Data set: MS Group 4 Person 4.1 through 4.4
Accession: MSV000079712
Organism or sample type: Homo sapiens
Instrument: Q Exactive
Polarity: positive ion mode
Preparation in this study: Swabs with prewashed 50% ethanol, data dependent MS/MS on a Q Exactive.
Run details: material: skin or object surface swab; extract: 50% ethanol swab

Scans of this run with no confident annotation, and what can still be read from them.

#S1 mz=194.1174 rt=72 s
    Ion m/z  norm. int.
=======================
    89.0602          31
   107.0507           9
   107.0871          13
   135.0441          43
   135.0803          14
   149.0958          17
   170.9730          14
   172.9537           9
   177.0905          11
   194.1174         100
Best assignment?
Ion formula C11H16NO2+; adduct and structure open.

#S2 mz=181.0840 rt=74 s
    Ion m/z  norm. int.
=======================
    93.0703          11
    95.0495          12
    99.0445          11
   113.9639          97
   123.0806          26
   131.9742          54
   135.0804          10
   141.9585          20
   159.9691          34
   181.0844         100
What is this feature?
Tentative composition C8H14NaO3+. The call may need more than this one scan. Some main peaks are unassigned, so the spectrum may be mixed.

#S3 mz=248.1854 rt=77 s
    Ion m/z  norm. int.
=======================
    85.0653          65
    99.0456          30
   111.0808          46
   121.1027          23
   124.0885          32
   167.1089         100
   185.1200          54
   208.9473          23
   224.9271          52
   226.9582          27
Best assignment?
Tentative composition C12H26NO4+. This scan alone may not settle the call. Some main peaks are unassigned, so the spectrum may be mixed.

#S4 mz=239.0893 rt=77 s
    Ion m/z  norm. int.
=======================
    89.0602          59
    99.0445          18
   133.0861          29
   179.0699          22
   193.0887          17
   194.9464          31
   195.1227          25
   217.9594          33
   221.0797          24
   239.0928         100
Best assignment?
Mass differences fit H2O to 221.0797. By mass alone: 133.0861 C6H13O3+, 99.0445 C5H7O2+, 89.0602 C4H9O2+. Often a marker: 133.0861 (polyethylene glycol unit), 89.0602 (polyethylene glycol unit); isomers are possible. No formula scored well. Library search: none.

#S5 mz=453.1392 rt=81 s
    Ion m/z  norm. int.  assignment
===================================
    85.0289          15   C4H5O2+
   123.0442          51   C7H7O2+
   139.0389         100   C7H7O3+
   140.0438           7
   140.0697          10
   147.0438          12   C9H7O2+
   165.0548          20   C9H9O3+
   291.0859          14 C15H15O6+
What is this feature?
Tentatively Catechin 7-O-glucopyranoside, OCC1OC(Oc2cc(O)c3c(c2)OC(c2ccc(O)c(O)c2)C(O)C3)C(O)C(O)C1O or a related isomer (C21H24O11, [M+H]+). Likely class: Flavonoids. Estimated probability 0.50.
Candidates for C21H24O11 [M+H]+, with the chance of each: Catechin 7-O-glucopyranoside, OCC1OC(Oc2cc(O)c3c(c2)OC(c2ccc(O)c(O)c2)C(O)C3)C(O)C(O)C1O 0.50; Catechin-5-O-glucoside, OCC1OC(Oc2cc(O)cc3c2CC(O)C(c2ccc(O)c(O)c2)O3)C(O)C(O)C1O 0.17; Catechin 4'-O-glucopyranoside, OCC1OC(Oc2ccc(C3Oc4cc(O)cc(O)c4CC3O)cc2O)C(O)C(O)C1O 0.07; Catechin 3'-glucoside, OCC1OC(Oc2cc(C3Oc4cc(O)cc(O)c4CC3O)ccc2O)C(O)C(O)C1O 0.05; other 0.21

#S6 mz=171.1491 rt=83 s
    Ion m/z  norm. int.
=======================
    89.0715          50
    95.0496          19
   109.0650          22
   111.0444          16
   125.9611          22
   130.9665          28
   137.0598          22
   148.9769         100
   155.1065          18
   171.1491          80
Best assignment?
Tentative composition C9H19N2O+. Some main peaks are unassigned, so the spectrum may be mixed.

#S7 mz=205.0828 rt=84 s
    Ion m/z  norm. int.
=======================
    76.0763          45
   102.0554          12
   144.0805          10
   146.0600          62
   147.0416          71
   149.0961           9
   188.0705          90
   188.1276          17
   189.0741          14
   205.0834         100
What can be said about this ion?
Tentative composition C10H14NaO3+. Some main peaks are unassigned, so the spectrum may be mixed.

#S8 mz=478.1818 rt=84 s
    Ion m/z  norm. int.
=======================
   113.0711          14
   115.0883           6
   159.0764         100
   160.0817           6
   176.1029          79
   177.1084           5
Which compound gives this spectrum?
By mass alone: 159.0764 C6H11N2O3+, 113.0711 C5H9N2O+. No formula scored well. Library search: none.

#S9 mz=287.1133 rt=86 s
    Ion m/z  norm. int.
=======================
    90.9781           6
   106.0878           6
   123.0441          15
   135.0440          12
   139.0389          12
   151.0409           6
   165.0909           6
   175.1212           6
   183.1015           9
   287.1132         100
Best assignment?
By mass alone: 139.0389 C7H7O3+, 123.0441 C7H7O2+. No formula scored well. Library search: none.

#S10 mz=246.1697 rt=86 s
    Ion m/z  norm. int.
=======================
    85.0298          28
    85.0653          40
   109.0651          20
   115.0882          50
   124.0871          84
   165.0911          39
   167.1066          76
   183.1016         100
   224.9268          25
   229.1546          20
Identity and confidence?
Tentative composition C12H24NO4+.

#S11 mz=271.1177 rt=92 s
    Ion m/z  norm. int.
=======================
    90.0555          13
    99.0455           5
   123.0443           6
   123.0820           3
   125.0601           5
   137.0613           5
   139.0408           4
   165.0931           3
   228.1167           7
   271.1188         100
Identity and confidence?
Tentative composition C13H19O6+. The call may need more than this one scan.

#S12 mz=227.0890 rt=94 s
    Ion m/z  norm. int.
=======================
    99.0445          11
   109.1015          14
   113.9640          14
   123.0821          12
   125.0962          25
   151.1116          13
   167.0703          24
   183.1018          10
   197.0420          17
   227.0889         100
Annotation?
By mass alone: 125.0962 C8H13O+, 99.0445 C5H7O2+. No formula scored well. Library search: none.

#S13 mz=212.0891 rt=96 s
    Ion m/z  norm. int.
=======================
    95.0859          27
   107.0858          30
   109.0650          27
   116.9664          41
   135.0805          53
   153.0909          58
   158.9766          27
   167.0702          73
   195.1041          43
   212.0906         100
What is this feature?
Tentative composition C8H15NNaO4+. Some main peaks are unassigned, so the spectrum may be mixed.

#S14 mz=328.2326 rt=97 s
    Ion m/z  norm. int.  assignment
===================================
    89.0602          68   C4H9O2+
   133.0860          60  C6H13O3+
   134.0912           4
   139.0392           5   C7H7O3+
   177.1120          20  C8H17O4+
   239.1482           5 C10H23O6+ (loss of C4H11NO)
   283.1748         100 C12H27O7+ (loss of C2H7N)
   284.1784          16
   328.2327          10 C14H34NO7+ (precursor)
Best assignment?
[M+NH4]+ of C14H30O7; best candidate, uncertain: CCOCCOCCOCCOCCOCCOCCO. Likely class: Organooxygen compounds. Estimated probability 0.62.
Candidates for C14H30O7 [M+NH4]+, with the chance of each: CCOCCOCCOCCOCCOCCOCCO 0.62; other 0.38

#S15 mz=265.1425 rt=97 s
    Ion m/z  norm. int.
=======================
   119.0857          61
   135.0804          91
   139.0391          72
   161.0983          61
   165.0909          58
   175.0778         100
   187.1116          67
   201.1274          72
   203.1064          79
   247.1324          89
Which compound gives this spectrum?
Mass differences fit H2O to 247.1324, CH2O2 + H2O to 201.1274, C6H10O4 to 119.0857. By mass alone: 139.0391 C7H7O3+, 135.0804 C9H11O+, 119.0857 C9H11+. No formula scored well. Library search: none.
